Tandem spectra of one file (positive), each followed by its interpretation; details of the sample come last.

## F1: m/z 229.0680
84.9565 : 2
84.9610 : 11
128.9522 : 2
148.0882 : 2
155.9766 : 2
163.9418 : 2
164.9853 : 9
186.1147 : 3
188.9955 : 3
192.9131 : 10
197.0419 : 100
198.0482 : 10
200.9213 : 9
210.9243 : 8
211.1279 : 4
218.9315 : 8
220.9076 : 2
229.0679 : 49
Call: Best ion formula, uncertain: C8H14NaO6+. A better scan would help confirm this. (p = 0.72). It comes off at 88 s.
Assigned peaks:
- 229.0679: C8H14NaO6+ precursor
- 197.0419: C7H10NaO5+ (loss of CH4O)

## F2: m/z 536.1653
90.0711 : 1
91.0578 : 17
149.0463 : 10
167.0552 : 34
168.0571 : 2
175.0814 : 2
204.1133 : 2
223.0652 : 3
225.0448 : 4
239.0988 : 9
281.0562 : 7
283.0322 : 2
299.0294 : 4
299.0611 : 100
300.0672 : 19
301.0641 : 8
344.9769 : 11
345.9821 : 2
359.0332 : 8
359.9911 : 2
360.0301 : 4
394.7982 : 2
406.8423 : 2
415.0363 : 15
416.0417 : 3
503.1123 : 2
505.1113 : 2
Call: Reads as siloxane background ion. (p = 0.95). It comes off at 88 s.

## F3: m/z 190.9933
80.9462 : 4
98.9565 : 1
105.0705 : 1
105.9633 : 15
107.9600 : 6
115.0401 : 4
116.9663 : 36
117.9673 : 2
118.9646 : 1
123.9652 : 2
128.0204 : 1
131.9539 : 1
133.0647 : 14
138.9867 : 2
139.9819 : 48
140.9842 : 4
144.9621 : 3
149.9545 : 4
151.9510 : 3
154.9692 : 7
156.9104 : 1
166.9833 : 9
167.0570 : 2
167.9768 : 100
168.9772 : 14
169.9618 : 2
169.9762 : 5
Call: Reads as inorganic or metal-containing ion. (p = 0.80). It comes off at 89 s.

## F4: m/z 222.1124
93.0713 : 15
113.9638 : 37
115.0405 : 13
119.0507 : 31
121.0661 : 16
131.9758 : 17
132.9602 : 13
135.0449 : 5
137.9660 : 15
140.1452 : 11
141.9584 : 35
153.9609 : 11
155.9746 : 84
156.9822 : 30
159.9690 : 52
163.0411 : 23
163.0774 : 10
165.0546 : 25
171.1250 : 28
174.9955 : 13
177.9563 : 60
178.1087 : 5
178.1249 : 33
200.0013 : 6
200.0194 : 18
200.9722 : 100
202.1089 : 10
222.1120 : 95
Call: Ion formula C12H16NO3+; adduct and structure open. A better scan would help confirm this. Much of the strong signal is not assigned to this ion. It comes off at 90 s.

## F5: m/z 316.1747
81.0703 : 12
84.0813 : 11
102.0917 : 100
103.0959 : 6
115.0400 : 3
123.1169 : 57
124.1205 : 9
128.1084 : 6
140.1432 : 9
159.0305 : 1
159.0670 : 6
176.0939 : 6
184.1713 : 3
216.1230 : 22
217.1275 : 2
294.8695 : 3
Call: Tentative formulas, best first: C15H26NO6+ 0.71. Under C15H26NO6+: fragments: 216.1230 C10H18NO4+, 140.1432 C9H18N+, 123.1169 C9H15+, 102.0917 C5H12NO+, 84.0813 C5H10N+, 81.0703 C6H9+. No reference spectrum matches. It comes off at 92 s.

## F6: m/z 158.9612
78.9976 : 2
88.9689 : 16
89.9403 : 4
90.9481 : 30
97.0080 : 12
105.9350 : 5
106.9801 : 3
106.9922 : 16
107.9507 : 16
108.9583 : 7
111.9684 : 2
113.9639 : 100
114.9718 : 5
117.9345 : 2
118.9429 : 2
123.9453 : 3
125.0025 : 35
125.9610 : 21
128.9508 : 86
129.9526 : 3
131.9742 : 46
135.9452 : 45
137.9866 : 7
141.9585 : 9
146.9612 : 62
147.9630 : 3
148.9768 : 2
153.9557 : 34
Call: Reads as inorganic or metal-containing ion. (p = 0.80). It comes off at 93 s.

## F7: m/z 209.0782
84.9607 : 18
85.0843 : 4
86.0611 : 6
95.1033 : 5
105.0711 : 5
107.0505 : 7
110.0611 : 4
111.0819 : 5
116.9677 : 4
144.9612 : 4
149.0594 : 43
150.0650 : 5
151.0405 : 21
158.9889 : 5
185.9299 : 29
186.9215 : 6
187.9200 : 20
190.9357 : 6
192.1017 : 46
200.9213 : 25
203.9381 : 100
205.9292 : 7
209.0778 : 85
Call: Ion formula C9H14NaO4+; adduct and structure open. This ion alone may not settle the call. Much of the strong signal is not assigned to this ion. It comes off at 95 s.

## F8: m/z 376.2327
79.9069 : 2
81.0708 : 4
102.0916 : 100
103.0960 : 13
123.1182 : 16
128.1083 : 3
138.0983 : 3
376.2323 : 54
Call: Low-mass fragments fit 102.0916 C5H12NO+. Tentative formulas, best first: C18H34NO7+ 0.20. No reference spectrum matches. It comes off at 95 s.

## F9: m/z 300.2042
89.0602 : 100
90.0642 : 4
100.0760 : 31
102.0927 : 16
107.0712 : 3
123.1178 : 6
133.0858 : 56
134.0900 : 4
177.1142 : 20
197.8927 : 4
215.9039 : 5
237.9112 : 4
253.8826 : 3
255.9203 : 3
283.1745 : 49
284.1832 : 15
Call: Low-mass fragments fit 100.0760 C5H10NO+, 89.0602 C4H9O2+. Often a marker: 89.0602 (polyethylene glycol unit); isomers are possible. Formula: undetermined. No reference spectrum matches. It comes off at 95 s.

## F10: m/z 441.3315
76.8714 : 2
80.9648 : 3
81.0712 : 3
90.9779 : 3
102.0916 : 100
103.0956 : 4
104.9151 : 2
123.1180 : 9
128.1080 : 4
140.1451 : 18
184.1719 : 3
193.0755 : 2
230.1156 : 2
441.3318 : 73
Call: Best ion formula, uncertain: C24H45N2O5+. This ion alone may not settle the call. (p = 0.62). It comes off at 99 s.
Assigned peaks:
- 441.3318: C24H45N2O5+ precursor
- 123.1180: C9H15+
- 102.0916: C5H12NO+

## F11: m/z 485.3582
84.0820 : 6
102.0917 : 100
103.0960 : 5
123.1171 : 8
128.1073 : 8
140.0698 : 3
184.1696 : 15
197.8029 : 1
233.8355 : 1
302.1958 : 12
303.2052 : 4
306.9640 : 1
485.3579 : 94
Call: [M+H]+ of C26H48N2O6, probably CC1(C)CC(OC(=O)CCC(=O)OC2CC(C)(C)N(CCO)C(C)(C)C2)CC(C)(C)N1CCO. Likely class: Piperidines. (p = 0.72). It comes off at 99 s.
Ranked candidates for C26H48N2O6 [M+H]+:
- CC1(C)CC(OC(=O)CCC(=O)OC2CC(C)(C)N(CCO)C(C)(C)C2)CC(C)(C)N1CCO: 72%
- CCON1C(C)(C)CC(OC(=O)CCC(=O)OC2CC(C)(C)N(OCC)C(C)(C)C2)CC1(C)C: 4%
- none of these: 24%
Assigned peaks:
- 485.3579: C26H49N2O6+ precursor
- 302.1958: C15H28NO5+ (loss of C11H21NO)
- 184.1696: C11H22NO+
- 128.1073: C7H14NO+
- 123.1171: C9H15+
- 102.0917: C5H12NO+

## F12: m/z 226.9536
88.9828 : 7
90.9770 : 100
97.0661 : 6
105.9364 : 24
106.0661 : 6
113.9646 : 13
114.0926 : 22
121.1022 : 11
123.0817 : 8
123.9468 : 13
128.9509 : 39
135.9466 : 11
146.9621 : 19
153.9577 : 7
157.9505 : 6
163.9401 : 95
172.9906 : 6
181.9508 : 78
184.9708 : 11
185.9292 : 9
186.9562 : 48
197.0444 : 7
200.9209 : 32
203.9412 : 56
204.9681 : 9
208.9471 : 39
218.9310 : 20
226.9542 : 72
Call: Reads as inorganic or metal-containing ion. (p = 0.80). It comes off at 101 s.

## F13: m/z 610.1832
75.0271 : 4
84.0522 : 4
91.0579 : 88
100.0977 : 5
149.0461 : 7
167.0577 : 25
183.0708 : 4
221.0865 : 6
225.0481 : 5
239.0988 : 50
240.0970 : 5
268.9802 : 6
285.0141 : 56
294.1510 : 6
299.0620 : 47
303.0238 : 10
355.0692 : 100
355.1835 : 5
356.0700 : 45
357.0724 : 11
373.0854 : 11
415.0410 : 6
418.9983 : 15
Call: Reads as siloxane background ion. (p = 0.95). It comes off at 103 s.

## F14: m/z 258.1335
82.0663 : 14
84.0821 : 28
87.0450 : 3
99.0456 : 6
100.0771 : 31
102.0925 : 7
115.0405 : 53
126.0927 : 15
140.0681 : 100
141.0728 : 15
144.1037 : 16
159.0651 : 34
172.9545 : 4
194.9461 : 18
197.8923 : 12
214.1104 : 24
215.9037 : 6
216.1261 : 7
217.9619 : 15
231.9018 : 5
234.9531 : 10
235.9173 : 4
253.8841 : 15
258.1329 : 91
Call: Best ion formula, uncertain: C12H20NO5+. This ion alone may not settle the call. It comes off at 104 s.

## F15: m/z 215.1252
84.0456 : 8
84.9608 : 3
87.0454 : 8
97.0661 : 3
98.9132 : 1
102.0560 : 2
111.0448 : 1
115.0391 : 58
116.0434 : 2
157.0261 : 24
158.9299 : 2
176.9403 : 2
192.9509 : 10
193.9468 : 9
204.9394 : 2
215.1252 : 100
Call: Best ion formula, uncertain: C9H20NaO4+. This ion alone may not settle the call. It comes off at 104 s.

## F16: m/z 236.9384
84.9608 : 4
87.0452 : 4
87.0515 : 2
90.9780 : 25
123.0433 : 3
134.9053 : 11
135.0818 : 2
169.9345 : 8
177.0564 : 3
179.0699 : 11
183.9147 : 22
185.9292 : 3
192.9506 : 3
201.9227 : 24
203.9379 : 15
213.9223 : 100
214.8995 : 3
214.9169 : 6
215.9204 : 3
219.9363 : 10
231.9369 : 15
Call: Reads as inorganic or metal-containing ion. (p = 0.80). It comes off at 107 s.

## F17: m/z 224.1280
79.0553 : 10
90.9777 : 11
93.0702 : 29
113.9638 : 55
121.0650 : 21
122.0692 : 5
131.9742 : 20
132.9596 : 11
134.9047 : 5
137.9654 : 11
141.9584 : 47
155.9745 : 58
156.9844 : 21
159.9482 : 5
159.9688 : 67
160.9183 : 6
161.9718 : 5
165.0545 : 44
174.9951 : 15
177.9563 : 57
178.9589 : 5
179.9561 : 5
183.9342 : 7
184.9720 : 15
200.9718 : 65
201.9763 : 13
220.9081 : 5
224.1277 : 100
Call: Ion formula C12H18NO3+; adduct and structure open. A better scan would help confirm this. Much of the strong signal is not assigned to this ion. It comes off at 108 s.

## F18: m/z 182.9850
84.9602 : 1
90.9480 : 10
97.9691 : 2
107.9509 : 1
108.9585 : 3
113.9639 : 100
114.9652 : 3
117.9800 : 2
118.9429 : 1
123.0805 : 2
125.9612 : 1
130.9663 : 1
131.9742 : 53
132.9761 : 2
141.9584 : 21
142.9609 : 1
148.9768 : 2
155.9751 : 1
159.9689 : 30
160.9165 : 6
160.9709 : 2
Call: Reads as inorganic or metal-containing ion. (p = 0.80). It comes off at 108 s.

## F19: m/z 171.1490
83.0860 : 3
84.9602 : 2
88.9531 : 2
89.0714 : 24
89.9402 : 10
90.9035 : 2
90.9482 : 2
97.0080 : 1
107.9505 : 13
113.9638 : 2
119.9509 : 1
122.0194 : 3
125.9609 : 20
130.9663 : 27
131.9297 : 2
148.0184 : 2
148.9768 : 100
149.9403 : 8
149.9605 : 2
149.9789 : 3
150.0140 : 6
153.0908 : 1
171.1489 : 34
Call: Ion formula C9H19N2O+; adduct and structure open. A better scan would help confirm this. Much of the strong signal is not assigned to this ion. It comes off at 108 s.

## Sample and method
Listed for the study as a whole: Homo sapiens, environmental samples
Instrument: Orbitrap (Q-Exactive)
Preparation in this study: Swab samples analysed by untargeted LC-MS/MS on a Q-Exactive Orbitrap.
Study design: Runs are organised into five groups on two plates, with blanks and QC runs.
Sample metadata: material: swab
